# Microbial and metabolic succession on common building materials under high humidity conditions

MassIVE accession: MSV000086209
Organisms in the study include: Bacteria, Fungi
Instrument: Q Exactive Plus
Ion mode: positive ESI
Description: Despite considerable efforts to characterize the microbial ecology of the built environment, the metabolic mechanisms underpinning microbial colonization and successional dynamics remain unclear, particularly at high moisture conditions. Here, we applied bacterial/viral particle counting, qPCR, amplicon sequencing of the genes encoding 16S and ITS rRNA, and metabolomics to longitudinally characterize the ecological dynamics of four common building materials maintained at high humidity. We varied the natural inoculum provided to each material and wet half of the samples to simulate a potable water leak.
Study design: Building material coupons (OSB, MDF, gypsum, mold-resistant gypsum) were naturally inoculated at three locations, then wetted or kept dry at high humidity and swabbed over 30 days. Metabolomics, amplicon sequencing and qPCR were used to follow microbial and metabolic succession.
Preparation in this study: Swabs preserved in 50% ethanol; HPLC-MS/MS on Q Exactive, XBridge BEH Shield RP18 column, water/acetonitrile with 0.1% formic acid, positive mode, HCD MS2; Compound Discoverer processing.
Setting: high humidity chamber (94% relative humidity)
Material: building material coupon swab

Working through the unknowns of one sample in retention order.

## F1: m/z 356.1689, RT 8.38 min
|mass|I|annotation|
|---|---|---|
|294.1407|11||
|293.1373|80|C16H21O5+ (loss of CH5NO2)|
|275.1602|10||
|275.1288|11|C16H19O4+ (loss of CH7NO3)|
|257.1895|5||
|257.1529|6||
|257.1171|6|C16H17O3+ (loss of CH9NO4)|
|251.1796|7||
|249.1840|9|C16H25O2+ (loss of CHNO5)|
|247.1692|4|C16H23O2+ (loss of CH3NO5)|
|247.1330|8|C15H19O3+ (loss of C2H7NO4)|
|177.0910|6|C11H13O2+ (loss of C6H13NO5)|
|161.0954|10|C11H13O+ (loss of C6H13NO6)|
|154.0937|6||
|153.0905|100|C9H13O2+|
|149.0957|4|C10H13O+|
|137.0594|6|C8H9O2+|
|135.0802|14|C9H11O+|
|125.0960|7|C8H13O+|
|119.0852|4|C9H11+|
|109.1013|7|C8H13+|
|107.0855|14|C8H11+|
|95.0859|5|C7H11+|
|81.0703|5|C6H9+|
Best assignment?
Likely formula C17H22O7 ([M+NH4]+, ion C17H26NO7+).

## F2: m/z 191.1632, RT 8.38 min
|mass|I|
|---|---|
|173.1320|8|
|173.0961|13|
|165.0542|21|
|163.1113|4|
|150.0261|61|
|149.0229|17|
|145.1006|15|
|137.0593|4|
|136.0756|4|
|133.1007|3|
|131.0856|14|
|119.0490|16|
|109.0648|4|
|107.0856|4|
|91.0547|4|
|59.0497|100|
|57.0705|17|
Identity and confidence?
Ion formula probably C10H23O3+.

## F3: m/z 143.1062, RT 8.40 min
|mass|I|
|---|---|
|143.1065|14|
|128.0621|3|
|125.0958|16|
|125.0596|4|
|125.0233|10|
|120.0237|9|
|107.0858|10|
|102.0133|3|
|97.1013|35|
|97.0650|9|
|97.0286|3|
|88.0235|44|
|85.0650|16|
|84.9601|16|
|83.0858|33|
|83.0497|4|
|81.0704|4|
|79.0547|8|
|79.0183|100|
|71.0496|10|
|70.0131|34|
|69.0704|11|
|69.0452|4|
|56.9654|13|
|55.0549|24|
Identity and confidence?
Likely formula C8H14O2 ([M+H]+, ion C8H15O2+). Much of the strong signal is not assigned to this ion.

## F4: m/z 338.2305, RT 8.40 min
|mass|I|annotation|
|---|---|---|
|321.1678|33||
|303.1956|14|C19H27O3+ (loss of H2O + NH3)|
|285.1848|33|C19H25O2+ (loss of 2 H2O + NH3)|
|275.1644|35|C17H23O3+ (loss of C2H9NO)|
|275.1294|14||
|273.1849|16|C18H25O2+ (loss of CH7NO2)|
|267.1733|50|C19H23O+ (loss of H9NO3)|
|257.1892|18|C18H25O+ (loss of CH7NO3)|
|257.1535|21|C17H21O2+ (loss of C2H11NO2)|
|251.1794|24||
|249.1633|39|C19H21+ (loss of H11NO4)|
|229.1218|14||
|225.1634|28|C17H21+ (loss of C2H11NO4)|
|223.1473|31|C17H19+ (loss of C2H13NO4)|
|215.1432|15||
|215.1064|35||
|209.1330|16|C16H17+ (loss of C3H15NO4)|
|197.1325|25||
|187.1481|15|C14H19+ (loss of C5H13NO4)|
|183.1174|16|C14H15+ (loss of C5H17NO4)|
|173.0958|17|C12H13O+ (loss of C7H19NO3)|
|159.1167|15|C12H15+ (loss of C7H17NO4)|
|157.1014|14|C12H13+ (loss of C7H19NO4)|
|153.0907|56|C9H13O2+ (loss of C10H19NO2)|
|145.1012|23|C11H13+ (loss of C8H19NO4)|
|141.0906|100|C8H13O2+ (loss of C11H19NO2)|
|135.0808|16|C9H11O+|
|133.1014|17|C10H13+|
|131.0852|33|C10H11+|
|123.0803|26|C8H11O+|
|113.0965|23|C7H13O+|
|109.1013|19|C8H13+|
|107.0856|28|C8H11+|
|95.0860|27|C7H11+|
|85.0652|33|C5H9O+|
|81.0704|30|C6H9+|
Which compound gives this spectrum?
Ion formula probably C19H32NO4+. This scan alone may not settle the call.

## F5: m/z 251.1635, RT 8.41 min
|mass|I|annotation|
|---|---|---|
|233.1530|27|C15H21O2+ (loss of H2O)|
|215.1433|19|C15H19O+ (loss of 2 H2O)|
|209.1319|34||
|205.1580|49|C14H21O+ (loss of CH2O2)|
|205.1226|14|C13H17O2+ (loss of C2H6O)|
|195.1164|27||
|187.1473|21|C14H19+ (loss of CH2O2 + H2O)|
|177.0911|18|C11H13O2+ (loss of C4H10O)|
|159.1165|6|C12H15+ (loss of C3H8O3)|
|151.0747|11|C9H11O2+ (loss of C6H12O)|
|149.0953|11|C10H13O+ (loss of C5H10O2)|
|149.0228|100||
|147.1165|6|C11H15+ (loss of C4H8O3)|
|147.0798|27|C10H11O+ (loss of C5H12O2)|
|145.1007|26|C11H13+ (loss of C4H10O3)|
|135.0802|6|C9H11O+ (loss of C6H12O2)|
|133.1006|22|C10H13+ (loss of C5H10O3)|
|131.0852|25|C10H11+ (loss of C5H12O3)|
|123.0803|11|C8H11O+ (loss of C7H12O2)|
|121.1011|31|C9H13+ (loss of C6H10O3)|
|119.0857|12|C9H11+ (loss of C6H12O3)|
|111.0443|14|C6H7O2+ (loss of C9H16O)|
|109.1012|11|C8H13+ (loss of C7H10O3)|
|107.0856|87|C8H11+ (loss of C7H12O3)|
|105.0697|30|C8H9+ (loss of C7H14O3)|
|101.0600|12|C5H9O2+ (loss of C10H14O)|
|98.9843|7||
|95.0858|21|C7H11+ (loss of C8H12O3)|
|93.0701|27|C7H9+ (loss of C8H14O3)|
|85.0651|70|C5H9O+ (loss of C10H14O2)|
|83.0495|93|C5H7O+ (loss of C10H16O2)|
|81.0702|26|C6H9+ (loss of C9H14O3)|
|79.0546|22|C6H7+ (loss of C9H16O3)|
|67.0548|24|C5H7+ (loss of C10H16O3)|
|59.0498|30|C3H7O+ (loss of C12H16O2)|
|57.0706|63|C4H9+ (loss of C11H14O3)|
Annotation?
Likely formula C15H22O3 ([M+H]+, ion C15H23O3+).

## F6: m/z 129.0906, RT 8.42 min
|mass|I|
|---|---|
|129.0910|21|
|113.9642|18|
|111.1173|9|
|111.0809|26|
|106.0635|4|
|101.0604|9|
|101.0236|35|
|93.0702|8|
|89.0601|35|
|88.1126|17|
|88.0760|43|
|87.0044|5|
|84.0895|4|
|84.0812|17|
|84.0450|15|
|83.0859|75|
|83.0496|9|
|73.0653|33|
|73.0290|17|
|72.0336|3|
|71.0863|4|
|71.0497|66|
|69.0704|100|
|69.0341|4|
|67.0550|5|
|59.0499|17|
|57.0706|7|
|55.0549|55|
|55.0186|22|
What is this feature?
Losses from the precursor: H2O to 111.0809, CH2O2 to 83.0859, C4H8 to 73.0290, C2H4O2 to 69.0704. By mass alone: 111.0809 C7H11O+, 89.0601 C4H9O2+, 88.0760 C4H10NO+, 84.0812 C5H10N+, 84.0450 C4H6NO+, 83.0859 C6H11+, 83.0496 C5H7O+, 73.0653 C4H9O+, 73.0290 C3H5O2+, 71.0497 C4H7O+, 69.0704 C5H9+.

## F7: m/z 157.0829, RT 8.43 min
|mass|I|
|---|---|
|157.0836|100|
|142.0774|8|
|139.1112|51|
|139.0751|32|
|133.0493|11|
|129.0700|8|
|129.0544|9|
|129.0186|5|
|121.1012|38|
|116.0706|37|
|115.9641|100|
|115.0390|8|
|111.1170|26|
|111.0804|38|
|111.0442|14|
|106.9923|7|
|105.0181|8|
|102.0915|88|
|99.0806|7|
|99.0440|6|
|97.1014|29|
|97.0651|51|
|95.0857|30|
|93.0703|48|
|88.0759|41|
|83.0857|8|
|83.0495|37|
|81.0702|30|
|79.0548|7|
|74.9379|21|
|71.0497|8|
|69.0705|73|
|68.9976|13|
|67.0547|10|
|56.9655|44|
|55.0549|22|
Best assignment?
Ion formula probably C6H14NaO3+. Another ion of the same compound would help confirm this. Much of the strong signal is not assigned to this ion.

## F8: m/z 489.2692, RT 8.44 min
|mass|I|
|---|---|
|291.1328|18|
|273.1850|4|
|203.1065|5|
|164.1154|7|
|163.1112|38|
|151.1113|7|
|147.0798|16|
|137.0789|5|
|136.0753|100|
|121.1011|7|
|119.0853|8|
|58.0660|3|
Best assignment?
By mass alone: 121.1011 C9H13+, 119.0853 C9H11+. Candidate ion formulas, none certain: C25H37N4O6+ (score 0.10, explains 97%).

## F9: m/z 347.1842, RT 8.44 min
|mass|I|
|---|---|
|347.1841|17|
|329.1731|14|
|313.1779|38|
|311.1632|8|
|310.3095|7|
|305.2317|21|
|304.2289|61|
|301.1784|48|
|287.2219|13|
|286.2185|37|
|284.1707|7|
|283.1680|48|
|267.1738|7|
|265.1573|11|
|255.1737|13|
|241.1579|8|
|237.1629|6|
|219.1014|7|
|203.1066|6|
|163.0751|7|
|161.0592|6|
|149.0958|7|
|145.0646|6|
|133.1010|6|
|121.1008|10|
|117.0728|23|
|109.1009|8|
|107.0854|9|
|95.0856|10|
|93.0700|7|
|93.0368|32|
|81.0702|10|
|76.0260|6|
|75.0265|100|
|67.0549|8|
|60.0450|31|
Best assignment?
Ion formula probably C20H27O5+. Much of the strong signal is not assigned to this ion.

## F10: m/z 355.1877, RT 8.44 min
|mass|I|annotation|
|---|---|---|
|355.1843|38|C20H28NaO4+ (precursor)|
|338.1801|9||
|337.1755|65||
|321.2054|15||
|315.1966|16||
|297.1833|71||
|293.1377|82||
|291.1927|8||
|275.1990|9||
|275.1636|17|C17H23O3+ (loss of C3H5NaO)|
|275.1289|10||
|273.1843|29|C18H25O2+ (loss of C2H3NaO2)|
|273.1496|9||
|269.1888|31|C19H25O+ (loss of CH3NaO3)|
|257.1898|17|C18H25O+ (loss of C2H3NaO3)|
|257.1535|9|C17H21O2+ (loss of C3H7NaO2)|
|251.1781|29|C19H23+ (loss of CH5NaO4)|
|249.1850|24|C16H25O2+ (loss of C4H3NaO2)|
|211.1478|9|C16H19+ (loss of C4H9NaO4)|
|199.1077|8||
|175.1116|8|C12H15O+ (loss of C8H13NaO3)|
|167.1064|9|C10H15O2+ (loss of C10H13NaO2)|
|161.0962|23|C11H13O+ (loss of C9H15NaO3)|
|159.1165|8|C12H15+ (loss of C8H13NaO4)|
|153.0905|100|C9H13O2+|
|149.0961|10|C10H13O+|
|147.1169|9|C11H15+|
|145.1009|9|C11H13+|
|135.0804|22|C9H11O+|
|131.0851|9|C10H11+|
|111.0808|9|C7H11O+|
|109.1013|19|C8H13+|
|107.0856|28|C8H11+|
|95.0857|15|C7H11+|
|93.0701|10|C7H9+|
|81.0704|15|C6H9+|
Best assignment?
Ion formula probably C20H28NaO4+. Another ion of the same compound would help confirm this.

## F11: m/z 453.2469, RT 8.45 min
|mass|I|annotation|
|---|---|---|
|299.2977|3||
|291.6816|4||
|273.1852|3||
|270.1470|4||
|268.9883|3||
|255.1738|7|C18H23O+ (loss of C6H14O7)|
|185.0955|4||
|164.1154|6||
|163.1111|100|C11H15O+|
|159.1169|5|C12H15+|
|151.1112|21|C10H15O+|
|149.0959|4||
|148.0835|4||
|147.0799|49|C10H11O+|
|137.0958|4|C9H13O+|
|133.1008|4||
|123.0803|5|C8H11O+|
|121.1011|23|C9H13+|
|119.0853|25|C9H11+|
|109.1014|4|C8H13+|
|107.0857|13|C8H11+|
|105.0703|3||
|95.0856|6|C7H11+|
|93.0700|4|C7H9+|
|91.0546|3||
|67.0548|3||
Identity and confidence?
Likely formula C24H36O8 ([M+H]+, ion C24H37O8+).

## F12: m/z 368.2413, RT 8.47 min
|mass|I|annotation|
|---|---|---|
|333.2031|76||
|315.1930|63||
|305.1729|13||
|303.1925|17||
|297.1842|21|C20H25O2+ (loss of H9NO3)|
|287.2001|85|C19H27O2+ (loss of CH7NO3)|
|287.1640|29|C18H23O3+ (loss of C2H11NO2)|
|285.1845|12|C19H25O2+ (loss of CH9NO3)|
|270.1929|18||
|269.1888|100|C19H25O+ (loss of CH9NO4)|
|257.1895|14|C18H25O+ (loss of C2H9NO4)|
|251.1785|33|C19H23+ (loss of CH11NO5)|
|247.1682|41|C16H23O2+ (loss of C4H11NO3)|
|245.1531|32||
|241.1935|27||
|227.1419|17||
|217.1580|30|C15H21O+ (loss of C5H13NO4)|
|201.1632|31|C15H21+ (loss of C5H13NO5)|
|199.1472|30|C15H19+ (loss of C5H15NO5)|
|185.1327|13|C14H17+ (loss of C6H17NO5)|
|173.1315|16|C13H17+ (loss of C7H17NO5)|
|171.1170|12|C13H15+ (loss of C7H19NO5)|
|167.1059|20|C10H15O2+|
|159.1163|20|C12H15+|
|149.0956|27|C10H13O+|
|147.1166|13|C11H15+|
|147.0800|16|C10H11O+|
|145.1010|14|C11H13+|
|133.1008|33|C10H13+|
|121.1010|15|C9H13+|
|109.1011|19|C8H13+|
|107.0856|25|C8H11+|
|105.0700|13|C8H9+|
|95.0857|12|C7H11+|
|93.0701|12|C7H9+|
|81.0703|12|C6H9+|
What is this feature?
Likely formula C20H30O5 ([M+NH4]+, ion C20H34NO5+).

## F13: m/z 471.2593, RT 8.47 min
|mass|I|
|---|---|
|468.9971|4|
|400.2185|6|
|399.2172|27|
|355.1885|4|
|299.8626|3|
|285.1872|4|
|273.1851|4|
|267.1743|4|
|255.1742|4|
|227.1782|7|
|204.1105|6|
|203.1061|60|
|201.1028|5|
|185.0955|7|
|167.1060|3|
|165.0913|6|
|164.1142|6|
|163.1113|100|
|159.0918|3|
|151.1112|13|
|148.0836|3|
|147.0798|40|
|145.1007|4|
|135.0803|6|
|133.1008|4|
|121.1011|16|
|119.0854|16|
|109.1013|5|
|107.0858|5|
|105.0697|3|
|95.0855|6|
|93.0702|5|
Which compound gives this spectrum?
By mass alone: 165.0913 C10H13O2+, 135.0803 C9H11O+, 121.1011 C9H13+, 119.0854 C9H11+, 109.1013 C8H13+, 107.0858 C8H11+, 95.0855 C7H11+.

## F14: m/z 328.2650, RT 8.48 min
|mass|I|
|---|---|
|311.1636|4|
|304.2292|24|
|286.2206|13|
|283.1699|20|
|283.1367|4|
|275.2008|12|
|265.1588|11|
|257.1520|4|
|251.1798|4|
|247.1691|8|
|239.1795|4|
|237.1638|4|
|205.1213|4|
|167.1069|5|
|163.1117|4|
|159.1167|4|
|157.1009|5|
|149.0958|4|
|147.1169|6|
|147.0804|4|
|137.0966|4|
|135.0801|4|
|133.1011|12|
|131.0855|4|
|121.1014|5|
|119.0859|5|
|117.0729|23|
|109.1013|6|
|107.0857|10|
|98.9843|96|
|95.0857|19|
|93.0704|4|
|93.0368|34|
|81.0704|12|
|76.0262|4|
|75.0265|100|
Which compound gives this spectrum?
By mass alone: 157.1009 C12H13+, 147.1169 C11H15+, 133.1011 C10H13+, 119.0859 C9H11+, 109.1013 C8H13+, 107.0857 C8H11+, 95.0857 C7H11+, 81.0704 C6H9+.

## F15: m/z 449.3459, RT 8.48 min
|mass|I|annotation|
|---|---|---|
|437.9001|5||
|415.2319|20||
|397.2228|5||
|382.0112|5||
|359.2927|8|C24H39O2+ (loss of H10O5)|
|355.1518|5||
|353.3939|5||
|344.0246|5||
|279.2303|5||
|245.1374|100|C12H21O5+|
|227.1268|93|C12H19O4+|
|223.0591|5||
|189.1112|31|C9H17O4+|
|171.1010|51|C9H15O3+|
|161.1319|6|C12H17+|
|153.0904|5|C9H13O2+|
|151.0754|5|C9H11O2+|
|147.1168|6|C11H15+|
|135.1164|5|C10H15+|
|133.1263|5||
|133.1013|7|C10H13+|
|131.0855|5|C10H11+|
|125.0961|30|C8H13O+|
|123.0803|6|C8H11O+|
|121.1014|18|C9H13+|
|109.1014|25|C8H13+|
|107.0857|11|C8H11+|
|105.0699|5|C8H9+|
|97.1015|25|C7H13+|
|95.0859|26|C7H11+|
|93.0703|10|C7H9+|
|83.0859|7|C6H11+|
|81.0701|32|C6H9+|
|79.0548|7|C6H7+|
|69.0705|6|C5H9+|
|67.0548|20|C5H7+|
What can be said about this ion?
Ion formula probably C24H49O7+.

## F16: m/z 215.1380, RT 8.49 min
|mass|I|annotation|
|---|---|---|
|215.1403|35|C10H19N2O3+ (precursor)|
|179.1430|5||
|161.1328|8||
|133.1011|3||
|127.1111|12|C8H15O+ (loss of C2H4N2O2)|
|123.0807|8|C8H11O+ (loss of C2H8N2O2)|
|109.1013|14|C8H13+ (loss of C2H6N2O3)|
|97.0648|6|C6H9O+ (loss of C4H10N2O2)|
|95.0856|22|C7H11+ (loss of C3H8N2O3)|
|83.0860|5|C6H11+ (loss of C4H8N2O3)|
|81.0703|13|C6H9+ (loss of C4H10N2O3)|
|70.0656|100|C4H8N+ (loss of C6H11NO3)|
|67.0548|7|C5H7+ (loss of C5H12N2O3)|
Identity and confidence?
[M+H]+ of C10H18N2O3; probably H-Pro-Val-OH, CC(C)C(NC(=O)C1CCCN1)C(=O)O or a near isomer. Likely class: Carboxylic acids and derivatives.
Structure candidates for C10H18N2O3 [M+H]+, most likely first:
- H-Pro-Val-OH, CC(C)C(NC(=O)C1CCCN1)C(=O)O 0.76
- none of these 0.24
